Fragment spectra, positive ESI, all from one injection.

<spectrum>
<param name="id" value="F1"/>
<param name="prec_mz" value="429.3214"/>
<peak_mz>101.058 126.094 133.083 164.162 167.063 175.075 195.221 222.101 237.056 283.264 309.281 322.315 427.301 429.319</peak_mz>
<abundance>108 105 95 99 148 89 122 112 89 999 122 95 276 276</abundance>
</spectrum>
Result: Ion formula probably C24H45O6+. A better scan would help confirm this. Elutes at 451 s.

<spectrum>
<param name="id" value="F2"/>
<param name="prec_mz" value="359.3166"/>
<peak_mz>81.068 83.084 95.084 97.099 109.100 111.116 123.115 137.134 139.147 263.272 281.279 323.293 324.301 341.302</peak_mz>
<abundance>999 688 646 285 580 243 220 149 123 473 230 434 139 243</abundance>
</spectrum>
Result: The ion is C21H43O4+. A better scan would help confirm this. (p = 0.97). Elutes at 452 s.
Peak formulas, by exact mass: m/z 341.302 C21H41O3+ (loss of H2O); m/z 323.293 C21H39O2+ (loss of 2 H2O); m/z 263.272 C19H35+ (loss of C2H8O4); m/z 139.147 C10H19+; m/z 111.116 C8H15+; m/z 109.100 C8H13+; m/z 95.084 C7H11+

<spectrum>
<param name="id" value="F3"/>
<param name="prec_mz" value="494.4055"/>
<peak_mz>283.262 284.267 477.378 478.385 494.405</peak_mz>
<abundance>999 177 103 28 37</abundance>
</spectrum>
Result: The ion is C26H56NO7+. Much of the strong signal is not assigned to this ion. Elutes at 454 s.

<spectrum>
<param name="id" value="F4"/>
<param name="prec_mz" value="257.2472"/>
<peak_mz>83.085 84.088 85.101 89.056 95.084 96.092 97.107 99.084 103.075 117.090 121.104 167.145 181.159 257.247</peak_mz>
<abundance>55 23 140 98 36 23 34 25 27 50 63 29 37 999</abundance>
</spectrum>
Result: The ion is C16H33O2+. Elutes at 456 s.

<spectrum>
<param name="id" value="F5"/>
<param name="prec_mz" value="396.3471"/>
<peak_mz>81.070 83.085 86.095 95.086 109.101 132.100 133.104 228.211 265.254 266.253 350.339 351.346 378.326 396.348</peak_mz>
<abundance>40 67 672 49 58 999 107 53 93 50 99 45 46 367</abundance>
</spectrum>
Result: A weak lead: FA 18:1 amide of leucine, C24H45NO3, [M+H]+. A better scan would help confirm this. (p = 0.54). Elutes at 457 s.
Peak formulas, by exact mass: m/z 396.348 C24H46NO3+ (precursor); m/z 350.339 C23H44NO+ (loss of CH2O2); m/z 132.100 C6H14NO2+; m/z 109.101 C8H13+; m/z 83.085 C6H11+

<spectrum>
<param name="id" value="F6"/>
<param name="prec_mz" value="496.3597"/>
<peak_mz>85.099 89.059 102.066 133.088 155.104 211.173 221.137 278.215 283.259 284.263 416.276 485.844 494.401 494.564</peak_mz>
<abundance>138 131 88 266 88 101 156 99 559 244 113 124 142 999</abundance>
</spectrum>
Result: Ion formula probably C28H50NO6+. A better scan would help confirm this. Elutes at 458 s.

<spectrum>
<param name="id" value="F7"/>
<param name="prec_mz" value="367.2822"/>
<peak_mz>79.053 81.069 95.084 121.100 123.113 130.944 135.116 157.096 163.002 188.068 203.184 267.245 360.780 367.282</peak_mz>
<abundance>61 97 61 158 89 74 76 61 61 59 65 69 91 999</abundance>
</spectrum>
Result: Ion formula probably C20H40NaO4+. Elutes at 459 s.

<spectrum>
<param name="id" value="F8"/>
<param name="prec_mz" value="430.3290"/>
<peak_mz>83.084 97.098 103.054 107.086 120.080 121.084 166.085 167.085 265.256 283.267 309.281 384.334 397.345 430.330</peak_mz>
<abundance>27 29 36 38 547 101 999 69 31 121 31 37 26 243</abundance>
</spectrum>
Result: A weak lead: FA 18:1 amide of phenylalanine, C27H43NO3, [M+H]+. (p = 0.63). Elutes at 459 s.
Peak formulas, by exact mass: m/z 430.330 C27H44NO3+ (precursor); m/z 167.085 C13H11+; m/z 166.085 C9H12NO2+; m/z 120.080 C8H10N+

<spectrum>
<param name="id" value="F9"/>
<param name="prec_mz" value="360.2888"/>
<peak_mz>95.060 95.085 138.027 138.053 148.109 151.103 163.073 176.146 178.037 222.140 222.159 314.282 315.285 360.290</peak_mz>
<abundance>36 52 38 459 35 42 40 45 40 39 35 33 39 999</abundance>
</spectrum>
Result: The ion is C23H38NO2+. A better scan would help confirm this. Elutes at 461 s.

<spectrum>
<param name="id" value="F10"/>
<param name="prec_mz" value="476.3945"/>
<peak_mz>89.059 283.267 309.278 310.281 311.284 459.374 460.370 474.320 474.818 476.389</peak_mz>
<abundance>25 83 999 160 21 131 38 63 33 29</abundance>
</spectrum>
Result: Ion formula probably C26H54NO6+. A better scan would help confirm this. Much of the strong signal is not assigned to this ion. Elutes at 462 s.

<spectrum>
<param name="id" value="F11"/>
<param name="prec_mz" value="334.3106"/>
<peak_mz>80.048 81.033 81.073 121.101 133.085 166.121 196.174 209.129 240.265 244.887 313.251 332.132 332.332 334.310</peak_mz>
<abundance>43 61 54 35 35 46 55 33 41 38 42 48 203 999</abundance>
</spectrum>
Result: Ion formula probably C22H40NO+. Elutes at 463 s.

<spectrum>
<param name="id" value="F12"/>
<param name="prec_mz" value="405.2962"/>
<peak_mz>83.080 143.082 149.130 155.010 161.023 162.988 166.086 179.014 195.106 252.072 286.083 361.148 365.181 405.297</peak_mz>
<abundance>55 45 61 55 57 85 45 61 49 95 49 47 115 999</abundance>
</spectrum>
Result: Ion formula probably C23H42NaO4+. This ion alone may not settle the call. Elutes at 465 s.

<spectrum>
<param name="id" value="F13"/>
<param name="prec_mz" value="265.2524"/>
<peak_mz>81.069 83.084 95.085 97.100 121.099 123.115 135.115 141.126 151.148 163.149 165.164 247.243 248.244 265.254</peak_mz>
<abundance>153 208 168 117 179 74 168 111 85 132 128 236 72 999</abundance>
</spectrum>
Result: Fragments with one fitting formula: 97.100 C7H13+, 95.085 C7H11+, 83.084 C6H11+, 81.069 C6H9+. Formula: undetermined. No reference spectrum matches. Elutes at 466 s.

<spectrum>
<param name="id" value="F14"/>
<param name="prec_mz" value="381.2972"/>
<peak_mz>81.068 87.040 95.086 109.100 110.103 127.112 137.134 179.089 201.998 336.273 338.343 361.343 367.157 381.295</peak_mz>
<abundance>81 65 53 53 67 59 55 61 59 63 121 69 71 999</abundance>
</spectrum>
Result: The ion is C21H42NaO4+. This ion alone may not settle the call. Elutes at 466 s.

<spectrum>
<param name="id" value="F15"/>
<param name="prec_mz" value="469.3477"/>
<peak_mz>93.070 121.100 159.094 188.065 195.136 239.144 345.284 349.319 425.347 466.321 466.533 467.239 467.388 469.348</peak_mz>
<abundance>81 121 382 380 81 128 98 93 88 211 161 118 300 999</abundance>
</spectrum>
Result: Fragments with one fitting formula: 121.100 C9H13+, 93.070 C7H9+. Formula: undetermined. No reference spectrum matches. Elutes at 467 s.

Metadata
Organism or sample type: Homo sapiens
MS platform: maXis impact HD
Preparation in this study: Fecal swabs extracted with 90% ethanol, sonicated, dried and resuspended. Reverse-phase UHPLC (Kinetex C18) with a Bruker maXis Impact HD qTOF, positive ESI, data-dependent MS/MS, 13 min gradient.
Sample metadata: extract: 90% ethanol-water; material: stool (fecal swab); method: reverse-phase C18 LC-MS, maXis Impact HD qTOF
Dataset: American Gut Phase 1 - Metabolomics
Keywords: human, stool, fecal, metabolome
